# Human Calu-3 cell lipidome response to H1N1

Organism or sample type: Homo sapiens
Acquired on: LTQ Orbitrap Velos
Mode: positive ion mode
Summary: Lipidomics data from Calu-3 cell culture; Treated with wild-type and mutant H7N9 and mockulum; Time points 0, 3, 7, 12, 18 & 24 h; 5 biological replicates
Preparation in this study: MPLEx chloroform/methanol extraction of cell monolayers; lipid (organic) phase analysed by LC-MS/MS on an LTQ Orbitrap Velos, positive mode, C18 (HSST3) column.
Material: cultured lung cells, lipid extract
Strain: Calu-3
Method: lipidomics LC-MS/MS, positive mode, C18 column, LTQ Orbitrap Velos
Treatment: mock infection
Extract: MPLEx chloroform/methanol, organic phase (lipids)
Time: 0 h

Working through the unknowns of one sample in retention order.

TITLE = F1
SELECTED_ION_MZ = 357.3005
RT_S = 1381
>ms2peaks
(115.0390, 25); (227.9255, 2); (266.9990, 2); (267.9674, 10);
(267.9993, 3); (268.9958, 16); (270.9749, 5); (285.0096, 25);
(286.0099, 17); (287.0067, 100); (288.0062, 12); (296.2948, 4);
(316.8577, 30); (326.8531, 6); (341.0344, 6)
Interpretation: Tentative composition C21H41O4+. A better scan would help confirm this.

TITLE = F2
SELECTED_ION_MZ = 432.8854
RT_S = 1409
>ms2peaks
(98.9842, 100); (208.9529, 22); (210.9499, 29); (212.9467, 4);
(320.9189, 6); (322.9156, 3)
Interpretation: Likely inorganic or metal-containing ion.

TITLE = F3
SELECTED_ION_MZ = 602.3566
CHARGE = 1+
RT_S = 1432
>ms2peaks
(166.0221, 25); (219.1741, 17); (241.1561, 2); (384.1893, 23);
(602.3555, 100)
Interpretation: Likely Cn1c(=O)n(Cc2cc(C(C)(C)C)c(O)c(C(C)(C)C)c2)c(=O)n(Cc2cc(C(C)(C)C)c(O)c(C(C)(C)C)c2)c1=O (C34H49N3O5, [M+Na]+).
Chance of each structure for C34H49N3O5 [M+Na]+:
- 77% Cn1c(=O)n(Cc2cc(C(C)(C)C)c(O)c(C(C)(C)C)c2)c(=O)n(Cc2cc(C(C)(C)C)c(O)c(C(C)(C)C)c2)c1=O
- 23% none of these
Fragment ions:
- 166.0221 = C4H5N3NaO3+
- 219.1741 = C15H23O+ from *Cc1cc(C(C)(C)C)c(O)c(C(C)(C)C)c1
- 241.1561 = C15H22NaO+
- 384.1893 = C19H27N3NaO4+
- 602.3555 = C34H49N3NaO5+ precursor

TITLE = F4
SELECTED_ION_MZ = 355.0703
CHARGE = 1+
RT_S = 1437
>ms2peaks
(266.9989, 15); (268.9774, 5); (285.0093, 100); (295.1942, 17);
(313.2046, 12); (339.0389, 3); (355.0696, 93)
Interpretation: Likely siloxane background ion.

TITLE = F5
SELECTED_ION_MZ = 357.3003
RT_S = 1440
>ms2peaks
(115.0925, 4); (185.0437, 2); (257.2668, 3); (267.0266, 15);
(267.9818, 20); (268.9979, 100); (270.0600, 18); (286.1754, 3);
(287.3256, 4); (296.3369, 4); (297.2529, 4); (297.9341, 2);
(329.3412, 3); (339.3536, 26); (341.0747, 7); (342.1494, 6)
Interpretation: Ion formula C21H41O4+; adduct and structure open. A better scan would help confirm this.

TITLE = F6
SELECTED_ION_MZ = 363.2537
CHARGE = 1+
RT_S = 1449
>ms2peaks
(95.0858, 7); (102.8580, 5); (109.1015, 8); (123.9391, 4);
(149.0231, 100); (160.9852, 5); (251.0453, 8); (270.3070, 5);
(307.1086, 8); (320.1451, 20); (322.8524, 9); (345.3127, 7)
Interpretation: Tentative composition C22H35O4+. A better scan would help confirm this.
Fragment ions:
- 95.0858 = C7H11+
- 109.1015 = C8H13+
- 149.0231 = C8H5O3+

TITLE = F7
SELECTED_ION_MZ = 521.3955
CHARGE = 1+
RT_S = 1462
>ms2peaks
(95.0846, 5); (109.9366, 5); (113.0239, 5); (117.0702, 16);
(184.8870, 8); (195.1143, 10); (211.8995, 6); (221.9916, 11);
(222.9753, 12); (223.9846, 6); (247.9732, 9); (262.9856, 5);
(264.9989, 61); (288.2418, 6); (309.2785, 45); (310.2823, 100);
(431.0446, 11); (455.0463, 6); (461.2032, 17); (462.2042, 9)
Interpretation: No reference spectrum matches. Formula: undetermined. Fragments with one fitting formula: 117.0702 C9H9+, 113.0239 C5H5O3+.

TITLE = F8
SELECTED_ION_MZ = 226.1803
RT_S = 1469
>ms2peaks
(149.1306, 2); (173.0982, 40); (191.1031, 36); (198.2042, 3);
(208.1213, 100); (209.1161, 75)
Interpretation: Tentative composition C13H24NO2+. A better scan would help confirm this. Some main peaks are unassigned, so the spectrum may be mixed.

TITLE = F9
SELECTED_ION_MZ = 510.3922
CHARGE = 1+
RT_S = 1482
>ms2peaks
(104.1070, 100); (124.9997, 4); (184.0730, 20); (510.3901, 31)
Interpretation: Probably LPC O-18:0, C26H56NO6P, as [M+H]+.
Fragment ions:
- 104.1070 = C5H14NO+
- 124.9997 = C2H6O4P+
- 184.0730 = C5H15NO4P+
- 510.3901 = C26H57NO6P+ precursor

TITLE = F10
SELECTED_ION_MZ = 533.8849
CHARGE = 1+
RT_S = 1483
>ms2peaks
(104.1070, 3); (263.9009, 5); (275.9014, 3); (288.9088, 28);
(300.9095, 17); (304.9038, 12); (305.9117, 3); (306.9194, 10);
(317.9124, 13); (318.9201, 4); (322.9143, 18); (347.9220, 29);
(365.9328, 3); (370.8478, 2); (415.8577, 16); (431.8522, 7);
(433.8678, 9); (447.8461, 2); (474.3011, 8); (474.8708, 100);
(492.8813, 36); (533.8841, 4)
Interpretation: Likely inorganic or metal-containing ion.

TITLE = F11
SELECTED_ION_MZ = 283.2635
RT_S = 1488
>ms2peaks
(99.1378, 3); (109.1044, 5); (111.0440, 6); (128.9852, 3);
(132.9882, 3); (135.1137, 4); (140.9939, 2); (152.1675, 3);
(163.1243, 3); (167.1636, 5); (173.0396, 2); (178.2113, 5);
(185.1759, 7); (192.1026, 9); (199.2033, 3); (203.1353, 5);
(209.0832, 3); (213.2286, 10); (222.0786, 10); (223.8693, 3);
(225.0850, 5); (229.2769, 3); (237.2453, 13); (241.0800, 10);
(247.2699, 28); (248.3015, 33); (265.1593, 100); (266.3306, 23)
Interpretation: Ion formula C18H35O2+; adduct and structure open. A better scan would help confirm this.

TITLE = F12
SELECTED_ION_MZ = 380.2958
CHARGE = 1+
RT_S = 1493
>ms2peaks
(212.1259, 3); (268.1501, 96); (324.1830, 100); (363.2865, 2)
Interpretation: Ion formula C26H38NO+; adduct and structure open. A better scan would help confirm this.

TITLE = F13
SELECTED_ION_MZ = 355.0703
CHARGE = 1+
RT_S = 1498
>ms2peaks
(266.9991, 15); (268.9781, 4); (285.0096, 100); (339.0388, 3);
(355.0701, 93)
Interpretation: Likely siloxane background ion.

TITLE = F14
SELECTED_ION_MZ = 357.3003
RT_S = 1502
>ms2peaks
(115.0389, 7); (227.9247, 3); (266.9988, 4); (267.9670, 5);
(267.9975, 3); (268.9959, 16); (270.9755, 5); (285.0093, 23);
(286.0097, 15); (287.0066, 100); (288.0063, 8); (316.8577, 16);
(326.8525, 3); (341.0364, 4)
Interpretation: Tentative composition C21H41O4+. A better scan would help confirm this. Some main peaks are unassigned, so the spectrum may be mixed.

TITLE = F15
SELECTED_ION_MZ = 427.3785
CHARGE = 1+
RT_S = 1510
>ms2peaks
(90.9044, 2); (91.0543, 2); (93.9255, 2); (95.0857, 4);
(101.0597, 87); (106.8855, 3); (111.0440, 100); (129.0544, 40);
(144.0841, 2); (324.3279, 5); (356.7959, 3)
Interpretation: Likely formula C26H50O4 ([M+H]+, ion C26H51O4+). Class: Fatty Acyls.
Chance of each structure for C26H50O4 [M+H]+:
- 21% bis(8-methylnonyl) hexanedioate, CC(C)CCCCCCCOC(=O)CCCCC(=O)OCCCCCCCC(C)C
- 8% didecyl hexanedioate, CCCCCCCCCCOC(=O)CCCCC(=O)OCCCCCCCCCC
- 3% bis(5-methyl-2-propan-2-ylhexyl) hexanedioate, CC(C)CCC(COC(=O)CCCCC(=O)OCC(CCC(C)C)C(C)C)C(C)C
- 68% none of these
Fragment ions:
- 95.0857 = C7H11+
- 101.0597 = C5H9O2+
- 111.0440 = C6H7O2+
- 129.0544 = C6H9O3+

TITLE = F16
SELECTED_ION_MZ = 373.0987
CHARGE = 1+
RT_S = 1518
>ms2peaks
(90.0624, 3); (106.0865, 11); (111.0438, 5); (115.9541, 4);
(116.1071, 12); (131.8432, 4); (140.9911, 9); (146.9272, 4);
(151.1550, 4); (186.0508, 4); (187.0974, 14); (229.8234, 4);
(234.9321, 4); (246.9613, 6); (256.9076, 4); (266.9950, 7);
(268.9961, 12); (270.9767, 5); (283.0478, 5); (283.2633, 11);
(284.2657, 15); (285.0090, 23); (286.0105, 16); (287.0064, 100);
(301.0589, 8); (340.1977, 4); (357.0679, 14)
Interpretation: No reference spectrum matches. Formula: undetermined. Fragments with one fitting formula: 116.1071 C6H14NO+, 106.0865 C4H12NO2+.
